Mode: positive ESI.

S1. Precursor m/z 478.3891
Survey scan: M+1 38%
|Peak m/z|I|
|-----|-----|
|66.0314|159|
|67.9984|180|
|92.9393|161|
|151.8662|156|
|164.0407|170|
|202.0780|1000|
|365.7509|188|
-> Best ion formula, uncertain: C29H52NO4+. This scan alone may not settle the call. Elutes at 386 s. Energy setting: 23.

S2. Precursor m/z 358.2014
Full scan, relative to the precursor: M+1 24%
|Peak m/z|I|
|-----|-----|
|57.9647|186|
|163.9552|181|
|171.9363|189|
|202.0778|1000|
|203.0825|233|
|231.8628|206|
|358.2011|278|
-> Best ion formula, uncertain: C21H28NO4+. This scan alone may not settle the call. Elutes at 386 s. Energy setting: 23.

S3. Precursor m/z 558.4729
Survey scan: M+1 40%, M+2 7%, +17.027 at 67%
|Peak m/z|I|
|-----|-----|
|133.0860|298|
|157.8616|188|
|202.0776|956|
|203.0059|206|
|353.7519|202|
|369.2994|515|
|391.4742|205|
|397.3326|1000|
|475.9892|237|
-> The ion is C32H64NO6+. Elutes at 387 s. Energy setting: 23.

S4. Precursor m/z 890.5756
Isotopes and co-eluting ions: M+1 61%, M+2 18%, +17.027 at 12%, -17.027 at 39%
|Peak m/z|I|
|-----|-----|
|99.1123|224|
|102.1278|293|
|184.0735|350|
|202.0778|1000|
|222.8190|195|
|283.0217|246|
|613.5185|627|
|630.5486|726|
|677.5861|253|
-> Best ion formula, uncertain: C46H85NO13P+. This ion alone may not settle the call. Elutes at 389 s. Energy setting: 23.
Peak assignments: 613.5185: C40H69O4+ | 283.0217: C8H12O9P+ | 184.0735: C5H15NO4P+

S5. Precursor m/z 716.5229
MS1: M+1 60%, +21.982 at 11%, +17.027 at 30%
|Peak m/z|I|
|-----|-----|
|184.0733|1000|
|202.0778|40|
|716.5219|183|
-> C39H75NO8P+; most likely C39H74NO8P as [M+H]+. No structure assigned. Elutes at 389 s. Energy setting: 23.
Peak assignments: 716.5219: C39H75NO8P+ precursor | 184.0733: C5H15NO4P+

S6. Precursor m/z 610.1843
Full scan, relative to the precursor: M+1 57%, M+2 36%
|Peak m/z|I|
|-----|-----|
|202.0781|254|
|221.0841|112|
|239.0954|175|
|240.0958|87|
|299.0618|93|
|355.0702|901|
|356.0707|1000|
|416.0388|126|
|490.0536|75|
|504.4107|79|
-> Likely siloxane background ion. Elutes at 389 s. Energy setting: 23.

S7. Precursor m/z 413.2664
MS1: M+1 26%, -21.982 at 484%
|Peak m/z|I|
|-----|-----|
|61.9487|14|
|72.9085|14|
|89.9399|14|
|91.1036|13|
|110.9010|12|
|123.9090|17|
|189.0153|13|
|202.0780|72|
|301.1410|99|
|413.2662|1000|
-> Tentatively Dioctyl Phthalate, CCCCCCCCOC(=O)c1ccccc1C(=O)OCCCCCCCC or a related isomer (C24H38O4, [M+Na]+). Elutes at 390 s. Energy setting: 23.

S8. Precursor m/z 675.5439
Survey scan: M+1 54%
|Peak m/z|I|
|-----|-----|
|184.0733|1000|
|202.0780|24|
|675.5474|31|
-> C37H76N2O6P+; most likely C37H75N2O6P as [M+H]+. No structure assigned. Class: Sphingolipids. Elutes at 390 s. Energy setting: 23.
Peak assignments: 675.5474: C37H76N2O6P+ precursor | 184.0733: C5H15NO4P+

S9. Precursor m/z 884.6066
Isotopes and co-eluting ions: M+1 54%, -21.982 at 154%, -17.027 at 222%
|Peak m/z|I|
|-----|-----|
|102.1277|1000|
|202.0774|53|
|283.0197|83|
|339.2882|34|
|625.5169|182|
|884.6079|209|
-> Tentatively the lipid Hex2Cer 34:1;O2 (C46H87NO13, [M+Na]+). This ion alone may not settle the call. Elutes at 392 s. Energy setting: 23.
Peak assignments: 884.6079: C46H87NNaO13+ precursor | 625.5169: C39H70NaO4+ | 102.1277: C6H16N+

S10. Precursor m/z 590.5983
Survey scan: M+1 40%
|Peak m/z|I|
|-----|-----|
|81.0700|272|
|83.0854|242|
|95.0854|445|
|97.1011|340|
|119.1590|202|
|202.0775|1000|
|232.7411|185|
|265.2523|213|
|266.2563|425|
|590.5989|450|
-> Formula: undetermined. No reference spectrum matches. Elutes at 394 s. Energy setting: 23.

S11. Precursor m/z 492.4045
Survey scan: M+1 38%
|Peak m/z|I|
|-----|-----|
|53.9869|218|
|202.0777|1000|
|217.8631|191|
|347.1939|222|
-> Best ion formula, uncertain: C30H54NO4+. This scan alone may not settle the call. Elutes at 399 s. Energy setting: 23.

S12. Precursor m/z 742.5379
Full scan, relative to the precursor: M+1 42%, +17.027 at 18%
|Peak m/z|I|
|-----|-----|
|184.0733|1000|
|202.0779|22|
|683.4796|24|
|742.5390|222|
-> Best ion formula, uncertain: C41H77NO8P+. Elutes at 399 s. Energy setting: 23.
Peak assignments: 742.5390: C41H77NO8P+ precursor | 184.0733: C5H15NO4P+

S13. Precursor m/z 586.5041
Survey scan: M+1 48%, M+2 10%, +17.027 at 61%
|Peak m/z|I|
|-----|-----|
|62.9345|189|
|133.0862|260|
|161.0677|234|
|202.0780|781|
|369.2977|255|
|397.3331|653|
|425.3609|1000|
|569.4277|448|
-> The ion is C34H68NO6+. Elutes at 399 s. Energy setting: 23.

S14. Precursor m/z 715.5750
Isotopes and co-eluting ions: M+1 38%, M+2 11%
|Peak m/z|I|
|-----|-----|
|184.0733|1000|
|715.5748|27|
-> Probably SM 35:2;O2, C40H79N2O6P, as [M+H]+. Elutes at 399 s. Energy setting: 23.
Peak assignments: 715.5748: C40H80N2O6P+ precursor | 184.0733: C5H15NO4P+

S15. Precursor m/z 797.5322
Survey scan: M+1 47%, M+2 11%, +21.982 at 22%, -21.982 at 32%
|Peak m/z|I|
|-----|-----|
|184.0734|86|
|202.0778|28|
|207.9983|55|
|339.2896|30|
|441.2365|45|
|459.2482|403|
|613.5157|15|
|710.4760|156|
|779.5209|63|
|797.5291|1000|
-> Best ion formula, uncertain: C42H79NaO10P+. Class: Glycerophospholipids. Elutes at 400 s. Energy setting: 23.
Peak assignments: 797.5291: C42H79NaO10P+ precursor | 779.5209: C42H77NaO9P+ | 459.2482: C21H41NaO7P+ | 441.2365: C21H39NaO6P+ | 339.2896: C21H39O3+ | 184.0734: C9H12O4+•

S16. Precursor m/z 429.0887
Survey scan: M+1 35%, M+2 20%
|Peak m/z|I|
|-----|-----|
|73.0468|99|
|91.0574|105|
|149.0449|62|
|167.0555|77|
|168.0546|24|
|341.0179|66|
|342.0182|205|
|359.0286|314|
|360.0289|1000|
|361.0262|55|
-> Likely siloxane background ion. This scan alone may not settle the call. Elutes at 401 s. Energy setting: 23.

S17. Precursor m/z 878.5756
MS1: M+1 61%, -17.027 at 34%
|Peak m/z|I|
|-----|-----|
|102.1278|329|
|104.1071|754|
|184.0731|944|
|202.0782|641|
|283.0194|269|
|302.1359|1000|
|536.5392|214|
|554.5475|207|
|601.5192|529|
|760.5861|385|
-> Best ion formula, uncertain: C45H85NO13P+. This ion alone may not settle the call. Elutes at 401 s. Energy setting: 23.
Peak assignments: 760.5861: C42H83NO8P+ | 601.5192: C39H69O4+ | 536.5392: C35H70NO2+ | 302.1359: C10H25NO7P+ | 184.0731: C5H15NO4P+

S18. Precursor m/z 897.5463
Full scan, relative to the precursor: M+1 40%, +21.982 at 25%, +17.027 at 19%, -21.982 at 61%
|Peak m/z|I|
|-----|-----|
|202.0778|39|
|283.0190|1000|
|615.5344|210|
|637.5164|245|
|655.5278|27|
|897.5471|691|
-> C46H83NaO13P+; most likely C46H83O13P as [M+Na]+. No structure assigned. Elutes at 403 s. Energy setting: 23.
Peak assignments: 897.5471: C46H83NaO13P+ precursor | 615.5344: C40H71O4+ | 283.0190: C6H13NaO9P+

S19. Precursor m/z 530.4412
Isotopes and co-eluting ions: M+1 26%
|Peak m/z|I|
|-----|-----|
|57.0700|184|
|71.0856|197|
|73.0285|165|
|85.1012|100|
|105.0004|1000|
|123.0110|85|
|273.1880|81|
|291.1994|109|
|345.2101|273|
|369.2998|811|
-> Best ion formula, uncertain: C30H60NO6+. This scan alone may not settle the call. Elutes at 404 s. Energy setting: 23.

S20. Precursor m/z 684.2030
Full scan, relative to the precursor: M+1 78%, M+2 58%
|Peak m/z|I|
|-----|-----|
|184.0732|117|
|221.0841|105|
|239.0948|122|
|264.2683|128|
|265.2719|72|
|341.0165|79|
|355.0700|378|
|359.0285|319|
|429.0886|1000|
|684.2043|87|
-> Likely siloxane background ion. Elutes at 406 s. Energy setting: 23.

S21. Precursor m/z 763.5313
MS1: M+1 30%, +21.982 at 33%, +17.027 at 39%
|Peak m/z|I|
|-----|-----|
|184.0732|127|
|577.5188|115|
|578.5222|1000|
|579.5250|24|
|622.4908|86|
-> The ion is C40H77NO10P+. What was isolated is the M+1 isotope of that ion. Elutes at 406 s. Energy setting: 23.

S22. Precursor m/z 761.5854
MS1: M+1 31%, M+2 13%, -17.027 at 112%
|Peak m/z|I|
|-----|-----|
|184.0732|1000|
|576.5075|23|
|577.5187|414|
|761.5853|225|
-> Probably PC 34:1, C42H82NO8P, as [M+H]+. What was isolated is the M+1 isotope of that ion. Elutes at 410 s. Energy setting: 23.

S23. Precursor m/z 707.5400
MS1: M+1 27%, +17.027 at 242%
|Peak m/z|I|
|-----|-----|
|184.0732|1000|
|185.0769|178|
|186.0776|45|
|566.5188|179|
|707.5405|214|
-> The ion is C38H77NO8P+. Class: Glycerophospholipids. What was isolated is the M+1 isotope of that ion. Elutes at 411 s. Energy setting: 23.

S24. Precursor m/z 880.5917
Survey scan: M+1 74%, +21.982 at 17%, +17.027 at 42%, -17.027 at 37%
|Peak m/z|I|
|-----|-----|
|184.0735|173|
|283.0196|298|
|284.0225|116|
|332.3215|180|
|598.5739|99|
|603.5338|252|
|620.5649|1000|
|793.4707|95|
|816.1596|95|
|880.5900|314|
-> Probably PI 36:2, C45H83O13P, as [M+NH4]+. This ion alone may not settle the call. Elutes at 412 s. Energy setting: 23.
Peak assignments: 880.5900: C45H87NO13P+ precursor | 603.5338: C39H71O4+ | 184.0735: C5H15NO4P+

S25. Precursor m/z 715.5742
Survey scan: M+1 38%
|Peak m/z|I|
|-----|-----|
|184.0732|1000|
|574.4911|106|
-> Probably SM 35:2;O2, C40H79N2O6P, as [M+H]+. Elutes at 412 s. Energy setting: 23.
Peak assignments: 184.0732: C5H15NO4P+

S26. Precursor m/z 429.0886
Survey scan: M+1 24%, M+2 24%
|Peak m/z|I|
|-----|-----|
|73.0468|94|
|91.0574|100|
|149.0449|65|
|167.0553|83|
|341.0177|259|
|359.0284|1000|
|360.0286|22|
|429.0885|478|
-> Likely siloxane background ion. Elutes at 412 s. Energy setting: 23.

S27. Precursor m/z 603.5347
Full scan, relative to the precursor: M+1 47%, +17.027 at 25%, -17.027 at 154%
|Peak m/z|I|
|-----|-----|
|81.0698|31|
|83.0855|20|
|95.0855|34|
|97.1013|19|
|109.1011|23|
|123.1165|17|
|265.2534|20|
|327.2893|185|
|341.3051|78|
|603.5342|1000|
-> Best ion formula, uncertain: C39H71O4+. Elutes at 412 s. Energy setting: 23.
Peak assignments: 603.5342: C39H71O4+ precursor | 341.3051: C21H41O3+ | 327.2893: C20H39O3+ | 265.2534: C18H33O+ | 123.1165: C9H15+ | 109.1011: C8H13+ | 97.1013: C7H13+ | 95.0855: C7H11+ | 83.0855: C6H11+ | 81.0698: C6H9+

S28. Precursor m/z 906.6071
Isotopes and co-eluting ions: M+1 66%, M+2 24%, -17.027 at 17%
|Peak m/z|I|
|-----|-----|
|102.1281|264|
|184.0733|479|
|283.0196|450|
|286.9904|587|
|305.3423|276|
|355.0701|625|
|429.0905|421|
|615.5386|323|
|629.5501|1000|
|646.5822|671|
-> The ion is C47H89NO13P+. Class: Glycerophospholipids. This scan alone may not settle the call. Elutes at 413 s. Energy setting: 23.
Peak assignments: 629.5501: C41H73O4+ | 286.9904: C9H5NO10+• | 184.0733: C5H15NO4P+

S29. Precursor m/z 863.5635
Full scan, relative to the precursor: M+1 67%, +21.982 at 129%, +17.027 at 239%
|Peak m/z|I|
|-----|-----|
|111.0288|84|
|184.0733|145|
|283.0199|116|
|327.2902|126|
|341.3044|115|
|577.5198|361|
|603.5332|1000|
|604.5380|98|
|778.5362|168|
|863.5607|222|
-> Best ion formula, uncertain: C45H84O13P+. Elutes at 414 s. Energy setting: 23.
Peak assignments: 863.5607: C45H84O13P+ precursor | 603.5332: C39H71O4+ | 577.5198: C37H69O4+ | 341.3044: C21H41O3+ | 327.2902: C20H39O3+ | 184.0733: C9H12O4+• | 111.0288: C2H7O5+

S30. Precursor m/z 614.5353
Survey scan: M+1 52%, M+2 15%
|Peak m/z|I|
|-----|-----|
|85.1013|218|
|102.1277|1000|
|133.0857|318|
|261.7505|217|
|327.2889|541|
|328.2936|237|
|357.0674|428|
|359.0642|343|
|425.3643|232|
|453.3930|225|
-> Best ion formula, uncertain: C36H72NO6+. Elutes at 415 s. Energy setting: 23.

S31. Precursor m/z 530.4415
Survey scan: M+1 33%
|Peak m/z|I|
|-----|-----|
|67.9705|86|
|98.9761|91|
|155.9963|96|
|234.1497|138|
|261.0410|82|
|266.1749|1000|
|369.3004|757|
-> Best ion formula, uncertain: C30H60NO6+. Elutes at 416 s. Energy setting: 23.
Peak assignments: 369.3004: C22H41O4+ | 266.1749: C15H24NO3+ | 234.1497: C14H20NO2+

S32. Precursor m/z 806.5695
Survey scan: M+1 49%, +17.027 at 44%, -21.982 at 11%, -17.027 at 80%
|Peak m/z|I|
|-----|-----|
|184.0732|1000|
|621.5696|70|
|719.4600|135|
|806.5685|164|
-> C46H81NO8P+; most likely C46H80NO8P as [M+H]+. No structure assigned. Elutes at 419 s. Energy setting: 23.
Peak assignments: 806.5685: C46H81NO8P+ precursor | 184.0732: C5H15NO4P+

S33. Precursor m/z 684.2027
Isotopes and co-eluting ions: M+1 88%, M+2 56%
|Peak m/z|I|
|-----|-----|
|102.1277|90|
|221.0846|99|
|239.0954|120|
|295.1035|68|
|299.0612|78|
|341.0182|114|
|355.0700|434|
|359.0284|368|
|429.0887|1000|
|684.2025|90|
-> Likely siloxane background ion. Elutes at 419 s. Energy setting: 23.

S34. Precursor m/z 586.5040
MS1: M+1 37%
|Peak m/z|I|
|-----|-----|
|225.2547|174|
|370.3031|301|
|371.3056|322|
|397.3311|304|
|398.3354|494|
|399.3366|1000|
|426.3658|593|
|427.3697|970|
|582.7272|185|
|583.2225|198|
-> Best ion formula, uncertain: C34H68NO6+. Elutes at 419 s. Energy setting: 23.

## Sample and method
Organism or sample type: Homo sapiens
Acquired on: Thermo Orbitrap Exploris 240
Strain: HFF-hTERT fibroblasts
Treatment: HCMV infection (TB40/E-GFP)
Material: cultured fibroblast cells
Time: 72 hours post infection
This injection: sample source: Primary human fibroblast cells (HFF); chromatography: Reversed phase; Phenomenex Kinetex C18 (100 x 2.1mm,2.6um)
Title: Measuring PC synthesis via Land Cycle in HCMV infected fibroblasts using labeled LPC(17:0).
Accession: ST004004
